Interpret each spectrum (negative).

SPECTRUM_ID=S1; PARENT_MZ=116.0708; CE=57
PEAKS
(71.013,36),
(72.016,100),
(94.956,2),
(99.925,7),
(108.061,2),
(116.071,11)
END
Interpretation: Likely formula C5H11NO2 ([M-H]-, ion C5H10NO2-). Some main peaks are unassigned, so the spectrum may be mixed. The spectrum may be mixed. Eluted at 34 s.

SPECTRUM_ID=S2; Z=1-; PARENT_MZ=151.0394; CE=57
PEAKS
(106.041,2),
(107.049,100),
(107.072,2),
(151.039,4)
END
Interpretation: Likely formula C8H8O3 ([M-H]-, ion C8H7O3-). Likely class: Benzene and substituted derivatives. Estimated probability 0.87. Eluted at 32 s.
Fragment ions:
- m/z 151.039 C8H7O3- (precursor)
- m/z 107.049 C7H7O- (loss of CO2)
Possible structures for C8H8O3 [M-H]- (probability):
- 2-Hydroxyphenylacetic acid, O=C(O)Cc1ccccc1O, p=0.28
- 4-hydroxy-3-methylbenzoic acid, Cc1cc(C(=O)O)ccc1O, p=0.08
- 3-Methylsalicylic acid, Cc1cccc(C(=O)O)c1O, p=0.07
- 6-Methylsalicylic acid, Cc1cccc(O)c1C(=O)O, p=0.06
- 5-Methylsalicylic acid, Cc1ccc(O)c(C(=O)O)c1, p=0.04
- other, p=0.47

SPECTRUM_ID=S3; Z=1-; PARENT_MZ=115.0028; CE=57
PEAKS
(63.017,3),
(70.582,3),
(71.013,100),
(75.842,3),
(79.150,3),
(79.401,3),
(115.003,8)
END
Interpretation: Ion formula C4H3O4-; adduct and structure open. Estimated probability 1.00. Eluted at 36 s.
Fragment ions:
- m/z 115.003 C4H3O4- (precursor)
- m/z 71.013 C3H3O2- (loss of CO2)

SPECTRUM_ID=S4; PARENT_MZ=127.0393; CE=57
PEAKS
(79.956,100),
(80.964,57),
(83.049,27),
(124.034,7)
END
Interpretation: Likely inorganic or metal-containing ion. Estimated probability 0.80. The spectrum may be mixed. Eluted at 33 s.

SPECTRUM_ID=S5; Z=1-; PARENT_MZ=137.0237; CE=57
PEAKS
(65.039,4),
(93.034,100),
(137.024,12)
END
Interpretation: [M-H]- of C7H6O3; best candidate, uncertain: Salicylic acid, O=C(O)c1ccccc1O. Estimated probability 0.54. Eluted at 32 s.
Fragment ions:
- m/z 137.024 C7H5O3- (precursor)
- m/z 93.034 C6H5O- (loss of CO2)
Possible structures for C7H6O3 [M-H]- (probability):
- Salicylic acid, O=C(O)c1ccccc1O, p=0.54
- 4-Hydroxybenzoic acid, O=C(O)c1ccc(O)cc1, p=0.13
- 5-oxocyclohexa-1,3-diene-1-carboxylic acid, O=C1C=CC=C(C(=O)O)C1, p=0.04
- other, p=0.29

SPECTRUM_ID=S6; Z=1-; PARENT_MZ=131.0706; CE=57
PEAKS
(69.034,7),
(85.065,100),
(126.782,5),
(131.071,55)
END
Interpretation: Ion formula C6H11O3-; adduct and structure open. Estimated probability 1.00. Eluted at 35 s.
Fragment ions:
- m/z 131.071 C6H11O3- (precursor)
- m/z 85.065 C5H9O- (loss of CH2O2)
- m/z 69.034 C4H5O- (loss of C2H6O2)

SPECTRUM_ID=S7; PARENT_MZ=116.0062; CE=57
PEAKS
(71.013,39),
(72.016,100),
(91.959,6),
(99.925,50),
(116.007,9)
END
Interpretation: Ion formula C4H3O4-; adduct and structure open. What was isolated is the M+1 isotope of that ion. The spectrum may be mixed. Eluted at 32 s.

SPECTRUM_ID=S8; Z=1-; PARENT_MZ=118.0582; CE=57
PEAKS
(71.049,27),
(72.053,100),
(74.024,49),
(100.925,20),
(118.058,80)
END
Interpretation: Ion formula C5H9O3-; adduct and structure open. What was isolated is the M+1 isotope of that ion. Eluted at 34 s.

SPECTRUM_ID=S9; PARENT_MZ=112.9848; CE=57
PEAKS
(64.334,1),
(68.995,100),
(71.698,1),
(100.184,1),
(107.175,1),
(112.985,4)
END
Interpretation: [M-H]- of C2HF3O2, probably Trifluoroacetic acid, O=C(O)C(F)(F)F. This scan alone may not settle the call. Estimated probability 0.78. Eluted at 33 s.
Fragment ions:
- m/z 112.985 C2F3O2- (precursor)
- m/z 68.995 CF3- (loss of CO2)
Possible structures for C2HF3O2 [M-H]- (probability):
- Trifluoroacetic acid, O=C(O)C(F)(F)F, p=0.78
- other, p=0.22

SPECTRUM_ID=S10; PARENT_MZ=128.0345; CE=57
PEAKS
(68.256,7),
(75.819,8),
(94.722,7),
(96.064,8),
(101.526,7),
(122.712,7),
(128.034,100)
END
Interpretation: Tentative composition C5H6NO3-. This scan alone may not settle the call. Eluted at 36 s.

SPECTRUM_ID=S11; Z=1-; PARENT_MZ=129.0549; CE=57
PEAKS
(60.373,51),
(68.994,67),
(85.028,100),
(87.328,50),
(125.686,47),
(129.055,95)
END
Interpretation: Ion formula C6H9O3-; adduct and structure open. This scan alone may not settle the call. Some main peaks are unassigned, so the spectrum may be mixed. Eluted at 36 s.

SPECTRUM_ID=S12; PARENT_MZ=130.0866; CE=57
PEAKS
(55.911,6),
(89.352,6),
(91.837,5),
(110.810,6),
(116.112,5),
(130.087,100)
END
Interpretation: Tentative composition C6H12NO2-. This scan alone may not settle the call. Eluted at 34 s.

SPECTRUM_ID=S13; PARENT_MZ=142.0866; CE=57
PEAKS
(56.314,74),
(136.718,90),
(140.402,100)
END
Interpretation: Tentative composition C7H12NO2-. This scan alone may not settle the call. Some main peaks are unassigned, so the spectrum may be mixed. Eluted at 34 s.

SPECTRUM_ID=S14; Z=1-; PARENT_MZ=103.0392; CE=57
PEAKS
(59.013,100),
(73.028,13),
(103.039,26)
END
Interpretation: Ion formula C4H7O3-; adduct and structure open. Estimated probability 1.00. Eluted at 36 s.
Fragment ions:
- m/z 103.039 C4H7O3- (precursor)
- m/z 73.028 C3H5O2- (loss of CH2O)
- m/z 59.013 C2H3O2- (loss of C2H4O)

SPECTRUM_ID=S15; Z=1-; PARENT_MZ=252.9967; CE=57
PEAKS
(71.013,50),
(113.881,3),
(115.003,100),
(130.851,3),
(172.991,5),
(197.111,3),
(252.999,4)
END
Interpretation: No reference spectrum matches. No confident formula. Eluted at 33 s.

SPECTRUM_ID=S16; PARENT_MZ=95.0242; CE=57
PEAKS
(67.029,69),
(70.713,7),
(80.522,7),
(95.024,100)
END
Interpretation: Tentative composition C4H3N2O-. This scan alone may not settle the call. Estimated probability 0.74. Eluted at 34 s.
Fragment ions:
- m/z 95.024 C4H3N2O- (precursor)
- m/z 67.029 C3H3N2- (loss of CO)
Possible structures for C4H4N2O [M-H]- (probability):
- 1H-pyrimidin-6-one, O=c1ccnc[nH]1, p=0.14
- other, p=0.86

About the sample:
MS platform: Thermo Q Exactive HF hybrid Orbitrap
Study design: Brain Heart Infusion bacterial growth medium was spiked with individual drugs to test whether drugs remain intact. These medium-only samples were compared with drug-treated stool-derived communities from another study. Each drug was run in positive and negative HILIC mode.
Run type: medium control
Treatment: Enalaprilmaleate
Medium: Brain Heart Infusion
Material: bacterial growth medium
Dose: 20 µM
Data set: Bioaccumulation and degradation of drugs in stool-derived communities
